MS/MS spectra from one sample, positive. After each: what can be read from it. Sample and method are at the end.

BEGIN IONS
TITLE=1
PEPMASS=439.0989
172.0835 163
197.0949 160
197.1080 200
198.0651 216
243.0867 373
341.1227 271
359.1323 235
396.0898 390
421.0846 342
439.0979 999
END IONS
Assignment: Mass differences fit H3PO4 to 341.1227. tR 5.0 min. Energy setting: 15.

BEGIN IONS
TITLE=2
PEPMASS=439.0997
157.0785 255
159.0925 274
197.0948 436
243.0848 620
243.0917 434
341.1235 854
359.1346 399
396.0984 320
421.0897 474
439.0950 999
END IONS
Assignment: Mass differences fit HNCO to 396.0984, HPO3 to 359.1346, H3PO4 to 341.1235. Tentative formulas, best first: C17H20N4O8P+ 0.57. Under C17H20N4O8P+: fragments: 421.0897 C17H18N4O7P+, 396.0984 C16H19N3O7P+, 359.1346 C17H19N4O5+, 341.1235 C17H17N4O4+, 243.0917 C10H16N2O3P+, 159.0925 C10H11N2+. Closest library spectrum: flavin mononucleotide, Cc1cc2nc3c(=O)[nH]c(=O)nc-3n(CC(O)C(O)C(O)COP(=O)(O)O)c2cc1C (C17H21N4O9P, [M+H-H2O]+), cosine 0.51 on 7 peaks; too weak to name it. tR 4.1 min. Energy setting: 15.

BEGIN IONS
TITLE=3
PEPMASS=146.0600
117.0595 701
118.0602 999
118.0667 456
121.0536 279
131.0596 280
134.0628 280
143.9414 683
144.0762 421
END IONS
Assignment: Ion formula C9H8NO+; adduct and structure open. A better scan would help confirm this. Much of the strong signal is not assigned to this ion. tR 4.0 min. Energy setting: 15.

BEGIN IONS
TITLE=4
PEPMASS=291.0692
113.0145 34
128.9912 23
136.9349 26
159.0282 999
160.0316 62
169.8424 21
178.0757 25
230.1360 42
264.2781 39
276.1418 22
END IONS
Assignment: Ion formula probably C10H12N4NaO5+. A better scan would help confirm this. Confidence 0.83. tR 2.6 min. Energy setting: 15.
Peak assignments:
- 159.0282 = C5H4N4NaO+
Ranked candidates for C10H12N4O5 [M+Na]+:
- Inosine, O=c1nc[nH]c2c1ncn2C1OC(CO)C(O)C1O: 0.28
- O=c1ncn(C2OC(CO)C(O)C2O)c2nc[nH]c12: 0.03
- other: 0.69

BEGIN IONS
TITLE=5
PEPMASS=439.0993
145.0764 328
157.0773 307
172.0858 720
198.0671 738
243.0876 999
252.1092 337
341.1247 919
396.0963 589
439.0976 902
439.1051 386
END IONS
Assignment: Likely formula C17H19N4O8P ([M+H]+, ion C17H20N4O8P+). tR 4.4 min. Energy setting: 15.

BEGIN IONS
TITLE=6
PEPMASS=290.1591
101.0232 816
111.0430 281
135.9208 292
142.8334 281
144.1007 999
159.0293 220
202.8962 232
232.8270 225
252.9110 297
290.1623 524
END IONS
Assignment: Fragments with one fitting formula: 101.0232 C4H5O3+. tR 4.1 min. Energy setting: 15.

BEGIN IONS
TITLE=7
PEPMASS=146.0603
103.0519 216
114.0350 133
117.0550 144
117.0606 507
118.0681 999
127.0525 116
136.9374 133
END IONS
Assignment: Ion formula C9H8NO+; adduct and structure open. A better scan would help confirm this. tR 3.4 min. Energy setting: 15.

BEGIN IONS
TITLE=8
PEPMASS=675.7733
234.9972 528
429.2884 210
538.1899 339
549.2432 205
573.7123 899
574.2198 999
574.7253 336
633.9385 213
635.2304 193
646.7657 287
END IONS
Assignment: Reads as multiply charged ion. This ion alone may not settle the call. Confidence 0.90. The spectrum may be mixed. tR 5.1 min. Energy setting: 15.

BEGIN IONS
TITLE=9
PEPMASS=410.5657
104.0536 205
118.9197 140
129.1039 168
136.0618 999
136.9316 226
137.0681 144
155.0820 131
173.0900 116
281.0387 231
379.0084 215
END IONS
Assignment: Unknown. The spectrum may be mixed. tR 4.7 min. Energy setting: 15.

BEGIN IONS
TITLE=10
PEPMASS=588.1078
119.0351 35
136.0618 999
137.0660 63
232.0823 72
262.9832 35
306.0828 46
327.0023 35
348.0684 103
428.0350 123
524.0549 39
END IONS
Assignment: [M+H]+ of C17H27N5O14P2; a weak lead is CCOC1OC(COP(=O)(O)OP(=O)(O)OCC2OC(n3cnc4c(N)ncnc43)C(O)C2O)C(O)C1O or something close to it. Class: Purine nucleotides. Confidence 0.69. tR 3.0 min. Energy setting: 15.
Ranked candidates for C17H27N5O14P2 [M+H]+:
- CCOC1OC(COP(=O)(O)OP(=O)(O)OCC2OC(n3cnc4c(N)ncnc43)C(O)C2O)C(O)C1O: 0.69
- Nc1ncnc2c1ncn2C1OC(COP(=O)(O)OP(=O)(O)OC2CC(CO)C(O)C(O)C2O)C(O)C1O: 0.03
- other: 0.28

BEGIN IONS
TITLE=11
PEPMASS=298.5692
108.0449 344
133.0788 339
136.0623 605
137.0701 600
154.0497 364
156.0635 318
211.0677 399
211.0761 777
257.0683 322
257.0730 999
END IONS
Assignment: Reads as multiply charged ion. This ion alone may not settle the call. Confidence 0.90. tR 1.8 min. Energy setting: 15.

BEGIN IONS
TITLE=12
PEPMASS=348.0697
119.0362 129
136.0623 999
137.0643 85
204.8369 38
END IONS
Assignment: [M+H]+ of C10H14N5O7P; probably adenosine 5'-monophosphate, Nc1ncnc2c1ncn2C1OC(COP(=O)(O)O)C(O)C1O or a near isomer. Confidence 0.83. tR 4.3 min. Energy setting: 15.
Peak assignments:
- 136.0623 = C5H6N5+
Ranked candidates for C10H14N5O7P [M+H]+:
- adenosine 5'-monophosphate, Nc1ncnc2c1ncn2C1OC(COP(=O)(O)O)C(O)C1O: 0.28
- 3'-AMP, Nc1ncnc2c1ncn2C1OC(CO)C(OP(=O)(O)O)C1O: 0.05
- 2'-Adenylic acid, Nc1ncnc2c1ncn2C1OC(CO)C(O)C1OP(=O)(O)O: 0.04
- other: 0.63

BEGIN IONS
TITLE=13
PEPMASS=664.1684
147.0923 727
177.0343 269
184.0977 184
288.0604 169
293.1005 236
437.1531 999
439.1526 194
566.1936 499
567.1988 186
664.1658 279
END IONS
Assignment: Mass differences fit H3PO4 to 566.1936. The spectrum may be mixed. tR 5.1 min. Energy setting: 15.

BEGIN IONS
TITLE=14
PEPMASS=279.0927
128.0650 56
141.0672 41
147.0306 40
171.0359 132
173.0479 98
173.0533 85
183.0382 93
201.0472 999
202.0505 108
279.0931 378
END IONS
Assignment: [M+H]+ of C18H15OP; best candidate, uncertain: Triphenylphosphine oxide, O=P(c1ccccc1)(c1ccccc1)c1ccccc1. Class: Benzene and substituted derivatives. A better scan would help confirm this. Confidence 0.70. tR 5.1 min. Energy setting: 15.
Peak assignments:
- 201.0472 = C12H10OP+ loss of C6H6
- 279.0931 = C18H16OP+ precursor
Ranked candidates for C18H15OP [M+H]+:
- Triphenylphosphine oxide, O=P(c1ccccc1)(c1ccccc1)c1ccccc1: 0.70
- other: 0.30

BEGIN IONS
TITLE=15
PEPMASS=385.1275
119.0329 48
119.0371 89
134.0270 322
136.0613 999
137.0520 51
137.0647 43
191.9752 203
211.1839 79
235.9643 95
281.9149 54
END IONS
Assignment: Likely S-adenosylhomocysteine, Nc1ncnc2c1ncn2C1OC(CSCCC(N)C(=O)O)C(O)C1O (C14H20N6O5S, [M+H]+). Confidence 0.82. tR 2.7 min. Energy setting: 15.
Peak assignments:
- 134.0270 = C4H8NO2S+ (piece *SCCC(N)C(=O)O)
Ranked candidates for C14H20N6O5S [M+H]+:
- S-adenosylhomocysteine, Nc1ncnc2c1ncn2C1OC(CSCCC(N)C(=O)O)C(O)C1O: 0.82
- other: 0.18

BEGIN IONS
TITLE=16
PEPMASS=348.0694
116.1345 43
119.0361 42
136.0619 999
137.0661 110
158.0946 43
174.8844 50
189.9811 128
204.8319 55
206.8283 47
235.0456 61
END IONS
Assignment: Likely formula C10H14N5O7P ([M+H]+, ion C10H15N5O7P+). Confidence 0.81. The spectrum may be mixed. tR 4.0 min. Energy setting: 15.

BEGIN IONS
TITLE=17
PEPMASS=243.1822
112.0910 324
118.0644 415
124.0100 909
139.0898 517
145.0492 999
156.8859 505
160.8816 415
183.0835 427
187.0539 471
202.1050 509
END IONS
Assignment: No annotation. tR 5.0 min. Energy setting: 15.

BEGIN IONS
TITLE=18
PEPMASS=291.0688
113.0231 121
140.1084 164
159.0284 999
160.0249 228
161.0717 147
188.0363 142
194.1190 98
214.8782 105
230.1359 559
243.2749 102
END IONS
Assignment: Likely Inosine, O=c1nc[nH]c2c1ncn2C1OC(CO)C(O)C1O (C10H12N4O5, [M+Na]+). Class: Purine nucleosides. A better scan would help confirm this. Confidence 0.71. tR 2.3 min. Energy setting: 15.
Peak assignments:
- 113.0231 = C5H5O3+
- 159.0284 = C5H4N4NaO+
- 160.0249 = C5H6NO5+
- 161.0717 = C9H9N2O+
Ranked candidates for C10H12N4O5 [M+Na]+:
- Inosine, O=c1nc[nH]c2c1ncn2C1OC(CO)C(O)C1O: 0.71
- other: 0.29

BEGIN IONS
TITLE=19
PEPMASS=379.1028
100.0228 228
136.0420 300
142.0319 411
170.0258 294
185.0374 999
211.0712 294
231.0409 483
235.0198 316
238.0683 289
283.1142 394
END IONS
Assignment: Reads as multiply charged ion. This ion alone may not settle the call. Confidence 0.90. tR 2.5 min. Energy setting: 15.

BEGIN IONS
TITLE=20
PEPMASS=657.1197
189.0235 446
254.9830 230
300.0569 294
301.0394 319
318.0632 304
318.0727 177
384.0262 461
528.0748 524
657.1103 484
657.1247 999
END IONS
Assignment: No annotation. tR 2.2 min. Energy setting: 15.

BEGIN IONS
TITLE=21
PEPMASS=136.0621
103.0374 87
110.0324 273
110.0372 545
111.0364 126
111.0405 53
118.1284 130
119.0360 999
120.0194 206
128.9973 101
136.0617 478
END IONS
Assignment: Ion formula C5H6N5+; adduct and structure open. A better scan would help confirm this. tR 3.1 min. Energy setting: 15.

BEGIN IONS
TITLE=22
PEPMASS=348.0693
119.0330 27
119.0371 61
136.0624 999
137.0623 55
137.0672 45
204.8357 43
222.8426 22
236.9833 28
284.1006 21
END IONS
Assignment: [M+H]+ of C10H14N5O7P; probably adenosine 5'-monophosphate, Nc1ncnc2c1ncn2C1OC(COP(=O)(O)O)C(O)C1O or a near isomer. Confidence 0.82. tR 4.8 min. Energy setting: 15.
Peak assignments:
- 136.0624 = C5H6N5+
Ranked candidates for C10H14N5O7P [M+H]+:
- adenosine 5'-monophosphate, Nc1ncnc2c1ncn2C1OC(COP(=O)(O)O)C(O)C1O: 0.28
- 3'-AMP, Nc1ncnc2c1ncn2C1OC(CO)C(OP(=O)(O)O)C1O: 0.05
- 2'-Adenylic acid, Nc1ncnc2c1ncn2C1OC(CO)C(O)C1OP(=O)(O)O: 0.04
- other: 0.63

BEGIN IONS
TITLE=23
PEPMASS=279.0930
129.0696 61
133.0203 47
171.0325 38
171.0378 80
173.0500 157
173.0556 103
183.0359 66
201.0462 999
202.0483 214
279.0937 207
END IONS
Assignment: [M+H]+ of C18H15OP; best candidate, uncertain: Triphenylphosphine oxide, O=P(c1ccccc1)(c1ccccc1)c1ccccc1. A better scan would help confirm this. Confidence 0.70. tR 2.4 min. Energy setting: 15.
Peak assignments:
- 201.0462 = C12H10OP+ loss of C6H6
- 279.0937 = C18H16OP+ precursor
Ranked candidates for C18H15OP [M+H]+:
- Triphenylphosphine oxide, O=P(c1ccccc1)(c1ccccc1)c1ccccc1: 0.70
- other: 0.30

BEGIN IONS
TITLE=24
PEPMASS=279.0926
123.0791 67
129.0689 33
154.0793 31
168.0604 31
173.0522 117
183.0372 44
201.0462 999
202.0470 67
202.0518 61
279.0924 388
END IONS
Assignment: [M+H]+ of C18H15OP; best candidate, uncertain: Triphenylphosphine oxide, O=P(c1ccccc1)(c1ccccc1)c1ccccc1. A better scan would help confirm this. Confidence 0.69. tR 4.1 min. Energy setting: 15.
Peak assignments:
- 201.0462 = C12H10OP+ loss of C6H6
- 279.0924 = C18H16OP+ precursor
Ranked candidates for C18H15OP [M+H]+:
- Triphenylphosphine oxide, O=P(c1ccccc1)(c1ccccc1)c1ccccc1: 0.69
- other: 0.31

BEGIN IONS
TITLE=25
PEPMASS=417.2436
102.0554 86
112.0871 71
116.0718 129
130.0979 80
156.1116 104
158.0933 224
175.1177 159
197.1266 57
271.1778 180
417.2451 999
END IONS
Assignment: Ion formula probably C17H33N6O6+. Confidence 0.59. tR 3.2 min. Energy setting: 15.
Peak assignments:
- 102.0554 = C4H8NO2+
- 112.0871 = C5H10N3+
- 116.0718 = C5H10NO2+
- 130.0979 = C5H12N3O+
- 158.0933 = C6H12N3O2+
- 197.1266 = C8H15N5O+•
- 271.1778 = C12H23N4O3+
- 417.2451 = C17H33N6O6+ precursor
Ranked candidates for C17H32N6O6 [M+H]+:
- glutamylisoleucylarginine, CCC(C)C(NC(=O)C(N)CCC(=O)O)C(=O)NC(CCCN=C(N)N)C(=O)O: 0.23
- CC(C)CC(NC(=O)CCC(N)C(=O)O)C(=O)NC(CCCN=C(N)N)C(=O)O: 0.10
- other: 0.67

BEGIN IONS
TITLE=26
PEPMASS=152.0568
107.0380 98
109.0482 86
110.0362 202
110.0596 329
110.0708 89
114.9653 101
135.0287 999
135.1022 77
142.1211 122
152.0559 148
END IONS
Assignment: Ion formula C5H6N5O+; adduct and structure open. A better scan would help confirm this. tR 2.7 min. Energy setting: 15.

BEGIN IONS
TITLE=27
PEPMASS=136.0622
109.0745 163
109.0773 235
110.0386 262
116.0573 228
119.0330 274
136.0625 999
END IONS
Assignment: Ion formula C5H6N5+; adduct and structure open. A better scan would help confirm this. tR 3.8 min. Energy setting: 15.

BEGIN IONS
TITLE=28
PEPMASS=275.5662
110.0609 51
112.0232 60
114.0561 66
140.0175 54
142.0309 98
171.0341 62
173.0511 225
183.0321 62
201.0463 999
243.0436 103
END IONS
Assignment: Reads as multiply charged ion. This ion alone may not settle the call. Confidence 0.90. tR 1.8 min. Energy setting: 15.

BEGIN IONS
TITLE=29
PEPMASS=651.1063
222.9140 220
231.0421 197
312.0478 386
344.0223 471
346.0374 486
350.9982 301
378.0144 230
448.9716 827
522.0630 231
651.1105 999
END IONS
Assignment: No confident match or formula. tR 2.3 min. Energy setting: 15.

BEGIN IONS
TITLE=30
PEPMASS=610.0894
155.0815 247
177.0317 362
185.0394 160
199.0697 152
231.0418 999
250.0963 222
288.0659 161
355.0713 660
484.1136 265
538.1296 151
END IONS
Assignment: [M+Na]+ of C17H27N5O14P2; a weak lead is CCOC1OC(COP(=O)(O)OP(=O)(O)OCC2OC(n3cnc4c(N)ncnc43)C(O)C2O)C(O)C1O or something close to it. A better scan would help confirm this. Confidence 0.51. tR 3.0 min. Energy setting: 15.
Peak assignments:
- 155.0815 = C7H11N2O2+
- 199.0697 = C6H12N2NaO4+
Ranked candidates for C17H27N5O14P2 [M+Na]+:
- CCOC1OC(COP(=O)(O)OP(=O)(O)OCC2OC(n3cnc4c(N)ncnc43)C(O)C2O)C(O)C1O: 0.51
- Nc1ncnc2c1ncn2C1OC(COP(=O)(O)OP(=O)(O)OC2CC(CO)C(O)C(O)C2O)C(O)C1O: 0.07
- other: 0.42

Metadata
Acquired on: Waters SYNAPT G2-S
